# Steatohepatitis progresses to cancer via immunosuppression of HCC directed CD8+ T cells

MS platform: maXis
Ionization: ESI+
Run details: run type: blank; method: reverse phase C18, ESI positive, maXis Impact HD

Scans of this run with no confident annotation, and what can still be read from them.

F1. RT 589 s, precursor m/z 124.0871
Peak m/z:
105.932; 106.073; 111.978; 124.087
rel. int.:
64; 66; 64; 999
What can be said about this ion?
Tentative composition C6H10N3+. A better scan would help confirm this.

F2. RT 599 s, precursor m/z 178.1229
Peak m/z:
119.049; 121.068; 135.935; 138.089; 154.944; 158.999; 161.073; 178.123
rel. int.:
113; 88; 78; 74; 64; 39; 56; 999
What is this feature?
Tentative composition C11H16NO+.

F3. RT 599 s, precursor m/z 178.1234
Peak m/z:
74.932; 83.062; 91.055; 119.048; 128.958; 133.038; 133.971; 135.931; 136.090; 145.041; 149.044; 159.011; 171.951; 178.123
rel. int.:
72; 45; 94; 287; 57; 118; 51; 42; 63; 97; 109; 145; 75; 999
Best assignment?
Composition C11H16NO+; not identified further. A better scan would help confirm this.

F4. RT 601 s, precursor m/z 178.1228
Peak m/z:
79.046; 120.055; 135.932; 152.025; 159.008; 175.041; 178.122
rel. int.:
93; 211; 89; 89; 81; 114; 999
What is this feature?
Composition C11H16NO+; not identified further. A better scan would help confirm this.

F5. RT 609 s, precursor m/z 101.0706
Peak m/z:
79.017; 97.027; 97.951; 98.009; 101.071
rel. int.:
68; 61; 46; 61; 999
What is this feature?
Tentative composition C4H9N2O+. A better scan would help confirm this.

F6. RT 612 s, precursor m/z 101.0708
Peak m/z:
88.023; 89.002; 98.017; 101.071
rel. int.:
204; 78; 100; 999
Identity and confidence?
Tentative composition C4H9N2O+. A better scan would help confirm this.

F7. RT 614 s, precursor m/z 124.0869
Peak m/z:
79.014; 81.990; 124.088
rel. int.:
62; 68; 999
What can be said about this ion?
Tentative composition C6H10N3+. A better scan would help confirm this.

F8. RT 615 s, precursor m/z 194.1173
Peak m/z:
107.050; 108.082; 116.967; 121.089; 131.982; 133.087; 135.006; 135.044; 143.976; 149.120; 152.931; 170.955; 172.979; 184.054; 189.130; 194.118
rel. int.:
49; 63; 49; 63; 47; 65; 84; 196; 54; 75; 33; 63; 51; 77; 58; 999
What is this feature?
Tentative composition C11H16NO2+.
